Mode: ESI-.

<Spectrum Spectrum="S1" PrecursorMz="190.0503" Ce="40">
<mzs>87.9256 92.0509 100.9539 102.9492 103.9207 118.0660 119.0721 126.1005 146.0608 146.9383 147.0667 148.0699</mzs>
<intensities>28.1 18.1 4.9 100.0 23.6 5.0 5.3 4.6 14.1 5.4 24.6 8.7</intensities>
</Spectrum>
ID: Mass differences fit CO2 to 146.0608. No formula scored well. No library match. RT 6.6 min.

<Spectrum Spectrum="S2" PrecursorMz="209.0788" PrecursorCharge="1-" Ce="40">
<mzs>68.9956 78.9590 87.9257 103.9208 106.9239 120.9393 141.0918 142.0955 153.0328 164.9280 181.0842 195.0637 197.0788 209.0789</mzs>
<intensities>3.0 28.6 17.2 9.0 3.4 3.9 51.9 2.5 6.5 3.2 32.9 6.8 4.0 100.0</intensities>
<ann>"CH2NaO2-" "" "" "" "" "" "C8H13O2- (piece *CCCCCCCC(=O)O)" "" "" "" "C8H14NaO3-" "C8H12NaO4-" "" "precursor"</ann>
</Spectrum>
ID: [M+Na-2H]- of C9H16O4, probably Azelaic acid, O=C(O)CCCCCCCC(=O)O. Likely class: Fatty Acyls. This ion alone may not settle the call. (p = 0.85). RT 6.6 min.

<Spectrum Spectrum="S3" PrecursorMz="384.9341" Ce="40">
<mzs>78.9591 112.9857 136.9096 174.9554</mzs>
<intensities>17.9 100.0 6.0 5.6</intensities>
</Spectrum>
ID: Reads as inorganic or metal-containing ion. (p = 0.65). RT 6.5 min.

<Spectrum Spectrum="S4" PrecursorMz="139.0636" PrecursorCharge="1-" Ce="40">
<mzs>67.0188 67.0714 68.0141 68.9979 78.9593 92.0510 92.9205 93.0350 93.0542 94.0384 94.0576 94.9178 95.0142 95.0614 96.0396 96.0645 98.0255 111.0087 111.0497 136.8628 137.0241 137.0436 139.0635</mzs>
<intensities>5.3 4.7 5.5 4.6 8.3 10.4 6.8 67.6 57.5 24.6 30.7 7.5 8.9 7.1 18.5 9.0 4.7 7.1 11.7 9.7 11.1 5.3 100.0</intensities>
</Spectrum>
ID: No formula scored well. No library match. The spectrum may be mixed. RT 6.9 min.

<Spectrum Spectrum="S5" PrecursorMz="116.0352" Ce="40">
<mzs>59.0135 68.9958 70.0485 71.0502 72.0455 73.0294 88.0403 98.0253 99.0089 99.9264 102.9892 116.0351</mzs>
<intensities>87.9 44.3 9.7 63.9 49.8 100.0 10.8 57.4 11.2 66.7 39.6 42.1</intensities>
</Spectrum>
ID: Mass differences fit NH3 to 99.0089, H2O to 98.0253, HNCO to 73.0294, CO2 to 72.0455. No formula scored well. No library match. RT 6.8 min.

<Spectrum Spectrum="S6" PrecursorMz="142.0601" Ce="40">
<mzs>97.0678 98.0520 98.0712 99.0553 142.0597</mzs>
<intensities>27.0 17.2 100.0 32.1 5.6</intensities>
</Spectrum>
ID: Mass differences fit HNCO to 99.0553, CO2 to 98.0712. No formula scored well. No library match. RT 7.0 min.

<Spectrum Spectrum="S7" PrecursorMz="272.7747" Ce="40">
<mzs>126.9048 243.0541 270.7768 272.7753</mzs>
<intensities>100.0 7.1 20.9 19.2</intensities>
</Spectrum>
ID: Reads as inorganic or metal-containing ion. (p = 0.65). RT 6.7 min.

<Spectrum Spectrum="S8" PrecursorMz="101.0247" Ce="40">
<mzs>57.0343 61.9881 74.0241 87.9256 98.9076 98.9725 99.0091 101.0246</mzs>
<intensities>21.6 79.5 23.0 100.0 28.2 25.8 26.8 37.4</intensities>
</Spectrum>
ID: Mass differences fit CO2 to 57.0343. No formula scored well. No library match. RT 6.3 min.

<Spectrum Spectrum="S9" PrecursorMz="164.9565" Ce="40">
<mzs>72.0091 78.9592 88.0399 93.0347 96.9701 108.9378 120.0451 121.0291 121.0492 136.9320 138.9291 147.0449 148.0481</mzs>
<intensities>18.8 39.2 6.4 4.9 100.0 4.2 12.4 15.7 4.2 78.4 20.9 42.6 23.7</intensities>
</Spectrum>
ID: No formula scored well. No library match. The spectrum may be mixed. RT 6.9 min.

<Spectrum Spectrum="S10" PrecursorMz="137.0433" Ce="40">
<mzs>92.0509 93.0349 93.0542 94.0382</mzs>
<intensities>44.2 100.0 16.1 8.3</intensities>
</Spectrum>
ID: C7H6NO2-; most likely C7H7NO2 as [M-H]-. No structure assigned. The selected precursor is its M+1 isotope peak. (p = 0.93) The spectrum may be mixed. RT 7.0 min.

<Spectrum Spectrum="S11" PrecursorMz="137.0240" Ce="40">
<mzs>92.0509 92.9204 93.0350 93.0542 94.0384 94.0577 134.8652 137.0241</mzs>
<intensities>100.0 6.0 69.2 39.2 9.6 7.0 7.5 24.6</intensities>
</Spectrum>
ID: C7H5O3-; most likely C7H6O3 as [M-H]-. No structure assigned. The spectrum may be mixed. RT 6.9 min.

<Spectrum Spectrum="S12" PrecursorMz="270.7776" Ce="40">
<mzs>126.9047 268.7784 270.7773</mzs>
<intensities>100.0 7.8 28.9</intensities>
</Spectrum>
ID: Reads as inorganic or metal-containing ion. A better scan would help confirm this. (p = 0.78). RT 6.9 min.

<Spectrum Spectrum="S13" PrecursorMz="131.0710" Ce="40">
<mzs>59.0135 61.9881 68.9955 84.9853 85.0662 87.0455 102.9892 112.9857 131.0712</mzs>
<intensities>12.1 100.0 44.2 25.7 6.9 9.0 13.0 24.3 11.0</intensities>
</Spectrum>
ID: Composition C6H11O3-; not identified further. Some main peaks are unassigned, so the spectrum may be mixed. The spectrum may be mixed. RT 6.8 min.

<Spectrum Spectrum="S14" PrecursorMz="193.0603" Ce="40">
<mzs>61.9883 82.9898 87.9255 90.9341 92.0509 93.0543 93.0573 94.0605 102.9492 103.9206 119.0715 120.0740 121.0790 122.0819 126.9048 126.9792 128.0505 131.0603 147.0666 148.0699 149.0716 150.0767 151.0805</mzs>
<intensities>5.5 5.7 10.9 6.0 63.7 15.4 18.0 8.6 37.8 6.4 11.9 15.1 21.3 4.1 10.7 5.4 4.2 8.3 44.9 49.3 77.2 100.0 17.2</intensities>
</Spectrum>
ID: C9H9N2O3-; most likely C9H10N2O3 as [M-H]-. No structure assigned. Some main peaks are unassigned, so the spectrum may be mixed. RT 6.7 min.

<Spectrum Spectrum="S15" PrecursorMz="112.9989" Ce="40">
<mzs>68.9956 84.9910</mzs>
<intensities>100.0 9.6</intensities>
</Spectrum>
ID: C3HN2O3-; most likely C3H2N2O3 as [M-H]-. No structure assigned. Some main peaks are unassigned, so the spectrum may be mixed. The spectrum may be mixed. RT 6.6 min.

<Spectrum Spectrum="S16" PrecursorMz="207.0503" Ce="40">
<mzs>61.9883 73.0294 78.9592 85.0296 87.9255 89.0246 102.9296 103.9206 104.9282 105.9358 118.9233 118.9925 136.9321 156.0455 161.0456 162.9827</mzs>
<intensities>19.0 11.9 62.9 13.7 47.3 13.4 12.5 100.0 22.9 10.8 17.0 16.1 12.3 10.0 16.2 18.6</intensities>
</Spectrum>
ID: Mass differences fit CH2O2 to 161.0456. No formula scored well. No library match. RT 6.4 min.

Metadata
Source: Caenorhabditis elegans
Fraction: 4.5-5 min
Method: negative mode
Treatment: heat shock
This injection: fractionation: fraction 4.5-5 min
Data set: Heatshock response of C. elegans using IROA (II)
